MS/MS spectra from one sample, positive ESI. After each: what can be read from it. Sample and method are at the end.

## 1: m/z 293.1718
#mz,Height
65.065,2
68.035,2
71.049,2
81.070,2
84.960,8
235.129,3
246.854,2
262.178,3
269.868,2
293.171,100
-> Tentative composition C15H26NaO4+. This scan alone may not settle the call. RT = 242 s

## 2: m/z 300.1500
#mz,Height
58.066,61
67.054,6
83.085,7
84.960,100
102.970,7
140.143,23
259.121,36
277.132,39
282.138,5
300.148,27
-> Small ions: 83.085 C6H11+, 67.054 C5H7+, 58.066 C3H8N+. RT = 259 s

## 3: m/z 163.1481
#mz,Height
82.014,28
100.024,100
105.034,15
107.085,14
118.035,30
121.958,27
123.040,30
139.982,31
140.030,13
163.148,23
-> Neutral losses: C4H8 to 107.085. Composition C12H19+; not identified further. Possibly formed in the source. Some main peaks are unassigned, so the spectrum may be mixed. RT = 258 s

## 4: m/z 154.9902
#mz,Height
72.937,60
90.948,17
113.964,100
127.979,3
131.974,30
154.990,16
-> Likely inorganic or metal-containing ion. RT = 243 s

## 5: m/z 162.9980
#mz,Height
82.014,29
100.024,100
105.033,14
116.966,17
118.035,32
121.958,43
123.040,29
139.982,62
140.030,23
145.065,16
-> No annotation. RT = 250 s

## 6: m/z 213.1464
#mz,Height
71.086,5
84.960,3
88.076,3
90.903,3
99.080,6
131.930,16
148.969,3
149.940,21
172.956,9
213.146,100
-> Likely inorganic or metal-containing ion. This scan alone may not settle the call. RT = 244 s

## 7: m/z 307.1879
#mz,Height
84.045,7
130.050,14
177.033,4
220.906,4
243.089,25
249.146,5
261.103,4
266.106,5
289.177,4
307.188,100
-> Neutral losses: H2O to 289.177. Small ions: 130.050 C5H8NO3+, 84.045 C4H6NO+. Commonly read as 84.045 (glutamate or glutamine fragment), though other structures fit. RT = 244 s

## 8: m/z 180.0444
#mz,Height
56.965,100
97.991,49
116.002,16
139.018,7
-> Reads as calcium adduct ion (CaC6H10N3O+). RT = 235 s

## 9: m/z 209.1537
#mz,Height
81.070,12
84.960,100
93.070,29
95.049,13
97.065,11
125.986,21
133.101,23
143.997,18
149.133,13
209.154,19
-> Neutral losses: C2H4O2 to 149.133. Fragments: 133.101 C10H13+, 93.070 C7H9+. Ion C13H21O2+, likely [M+H]+ of C13H20O2; structure open. Some main peaks are unassigned, so the spectrum may be mixed. RT = 238 s

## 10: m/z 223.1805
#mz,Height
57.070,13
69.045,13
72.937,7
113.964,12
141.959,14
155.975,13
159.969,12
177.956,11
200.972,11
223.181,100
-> Assigned ions: 69.045 C3H5N2+, 57.070 C4H9+. Tentative composition C13H23N2O+. RT = 239 s

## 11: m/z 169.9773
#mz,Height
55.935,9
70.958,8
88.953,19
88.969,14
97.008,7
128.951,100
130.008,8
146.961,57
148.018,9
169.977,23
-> Likely inorganic or metal-containing ion. RT = 235 s

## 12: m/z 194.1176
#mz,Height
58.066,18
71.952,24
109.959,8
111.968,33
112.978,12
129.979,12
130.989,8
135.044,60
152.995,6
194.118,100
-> Neutral losses: C3H9N to 135.044. Peaks explained: 135.044 C8H7O2+, 58.066 C3H8N+. Ion C11H16NO2+, likely [M]+ of C11H16NO2; structure open. RT = 230 s

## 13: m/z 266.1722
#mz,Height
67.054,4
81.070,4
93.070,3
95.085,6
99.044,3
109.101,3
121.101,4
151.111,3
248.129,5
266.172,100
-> Ion C13H25NNaO3+, likely [M+Na]+ of C13H25NO3; structure open. This ion alone may not settle the call. RT = 259 s

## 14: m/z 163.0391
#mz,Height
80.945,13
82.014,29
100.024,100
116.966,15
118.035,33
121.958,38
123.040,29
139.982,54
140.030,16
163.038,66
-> Tentative composition C9H7O3+. Possibly formed in the source. Some main peaks are unassigned, so the spectrum may be mixed. RT = 239 s

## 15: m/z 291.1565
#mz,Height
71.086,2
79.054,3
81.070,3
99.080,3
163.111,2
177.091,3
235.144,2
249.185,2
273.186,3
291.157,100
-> Tentative composition C15H24NaO4+. This ion alone may not settle the call. RT = 256 s

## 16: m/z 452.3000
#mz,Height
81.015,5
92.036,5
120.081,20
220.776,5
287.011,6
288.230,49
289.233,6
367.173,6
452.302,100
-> Tentative composition C25H42NO6+. This scan alone may not settle the call. RT = 251 s

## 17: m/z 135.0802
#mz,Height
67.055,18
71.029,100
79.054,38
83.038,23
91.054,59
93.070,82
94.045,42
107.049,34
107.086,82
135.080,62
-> Neutral losses: CO to 107.086, C2H4 to 107.049, C2H2O to 93.070. Peaks explained: 107.086 C8H11+, 107.049 C7H7O+, 93.070 C7H9+, 91.054 C7H7+, 79.054 C6H7+, 67.055 C5H7+. Composition C9H11O+; not identified further. RT = 252 s

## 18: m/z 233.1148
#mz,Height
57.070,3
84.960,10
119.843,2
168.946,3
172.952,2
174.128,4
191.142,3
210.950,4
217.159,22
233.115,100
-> Tentative composition C12H18NaO3+. This ion alone may not settle the call. RT = 253 s

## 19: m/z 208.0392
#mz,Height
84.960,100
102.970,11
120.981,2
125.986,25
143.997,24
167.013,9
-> Reads as calcium adduct ion (CaC7H10N3O2+). RT = 241 s

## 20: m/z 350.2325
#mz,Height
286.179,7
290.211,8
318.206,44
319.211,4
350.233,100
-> Neutral losses: CH4O to 318.206, C2H4O2 to 290.211. Fragment formulas: 318.206 C19H28NO3+, 290.211 C18H28NO2+. Ion C20H32NO4+, likely [M+H]+ of C20H31NO4; structure open. RT = 246 s

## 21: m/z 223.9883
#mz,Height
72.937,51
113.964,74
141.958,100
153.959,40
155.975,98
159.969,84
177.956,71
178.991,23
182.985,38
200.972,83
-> Likely inorganic or metal-containing ion. RT = 242 s

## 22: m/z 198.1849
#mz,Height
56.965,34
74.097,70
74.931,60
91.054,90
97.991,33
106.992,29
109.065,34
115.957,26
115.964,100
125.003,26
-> Assigned ions: 91.054 C7H7+, 74.097 C4H12N+. Tentative composition C12H24NO+. Some main peaks are unassigned, so the spectrum may be mixed. RT = 242 s

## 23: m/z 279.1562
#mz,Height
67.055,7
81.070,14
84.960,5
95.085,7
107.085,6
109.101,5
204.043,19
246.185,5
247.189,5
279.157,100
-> Ion C14H24NaO4+, likely [M+Na]+ of C14H24O4; structure open. This scan alone may not settle the call. RT = 257 s

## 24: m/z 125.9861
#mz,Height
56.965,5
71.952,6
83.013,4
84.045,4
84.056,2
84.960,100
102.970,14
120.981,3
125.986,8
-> Reads as calcium adduct ion (CaC3H4NO2+). RT = 260 s

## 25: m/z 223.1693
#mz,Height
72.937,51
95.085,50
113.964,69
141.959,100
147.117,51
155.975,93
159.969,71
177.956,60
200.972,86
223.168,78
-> Main product ions: 147.117 C11H15+, 95.085 C7H11+. Tentative composition C14H23O2+. Some main peaks are unassigned, so the spectrum may be mixed. RT = 254 s

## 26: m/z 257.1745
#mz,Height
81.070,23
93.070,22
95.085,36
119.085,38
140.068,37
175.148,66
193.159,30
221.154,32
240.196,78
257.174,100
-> Neutral losses: 2 H2O to 221.154, CH2O2 + H2O to 193.159. Fragments: 175.148 C13H19+, 119.085 C9H11+. Composition C14H25O4+; not identified further. Likely class: Fatty Acyls. RT = 246 s

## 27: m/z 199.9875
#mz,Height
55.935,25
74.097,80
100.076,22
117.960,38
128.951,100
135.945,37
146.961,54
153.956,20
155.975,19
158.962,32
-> Likely inorganic or metal-containing ion. RT = 254 s

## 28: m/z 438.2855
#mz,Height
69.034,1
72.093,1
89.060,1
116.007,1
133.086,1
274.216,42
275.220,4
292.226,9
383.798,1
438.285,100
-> Tentative composition C24H40NO6+. RT = 237 s

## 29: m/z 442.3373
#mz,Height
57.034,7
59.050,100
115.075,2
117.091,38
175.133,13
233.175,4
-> Fragments: 117.091 C6H13O2+, 59.050 C3H7O+. [M+NH4]+ of C21H44O8, probably PPG (7), CC(O)COC(C)COC(C)COC(C)COC(C)COC(C)COC(C)CO. Likely class: Organooxygen compounds. RT = 255 s.
Chance of each structure for C21H44O8 [M+NH4]+: PPG (7), CC(O)COC(C)COC(C)COC(C)COC(C)COC(C)COC(C)CO: 86%; CC(O)COCC(C)OCC(C)OCC(C)OCC(C)OCC(C)OCC(C)O: 3%; none of these: 11%

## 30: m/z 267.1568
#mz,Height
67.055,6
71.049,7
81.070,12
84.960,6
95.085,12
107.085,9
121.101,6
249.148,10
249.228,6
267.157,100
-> Tentative composition C13H24NaO4+. The call may need more than this one scan. RT = 247 s.
Chance of each structure for C13H24O4 [M+Na]+: Brassylic acid, O=C(O)CCCCCCCCCCCC(=O)O: 19%; CC(C)C(O)C1(C)CCC(C(=O)O)C(C)(C)O1: 3%; none of these: 78%

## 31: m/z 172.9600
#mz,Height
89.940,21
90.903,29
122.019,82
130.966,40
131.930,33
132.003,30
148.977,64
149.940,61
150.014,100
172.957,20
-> Likely inorganic or metal-containing ion. RT = 260 s

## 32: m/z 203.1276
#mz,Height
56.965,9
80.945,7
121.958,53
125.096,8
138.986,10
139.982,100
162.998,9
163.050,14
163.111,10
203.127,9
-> Tentative composition C10H19O4+. The call may need more than this one scan. Some main peaks are unassigned, so the spectrum may be mixed. RT = 249 s

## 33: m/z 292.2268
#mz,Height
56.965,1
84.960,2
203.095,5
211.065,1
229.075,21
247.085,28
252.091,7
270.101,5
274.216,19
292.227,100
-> Neutral losses: H2O to 274.216. Tentative composition C18H30NO2+. This scan alone may not settle the call. RT = 238 s

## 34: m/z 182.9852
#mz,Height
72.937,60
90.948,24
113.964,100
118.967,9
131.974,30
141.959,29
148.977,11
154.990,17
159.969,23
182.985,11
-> Likely inorganic or metal-containing ion. RT = 236 s

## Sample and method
Source: Mus musculus
MS platform: Q Exactive
Strain: C57BL/6N
Treatment: sleep deprivation
Extract: methanol-water (4:1)
Material: serum
Method: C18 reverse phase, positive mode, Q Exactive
Dataset: ONR Primary - plasma
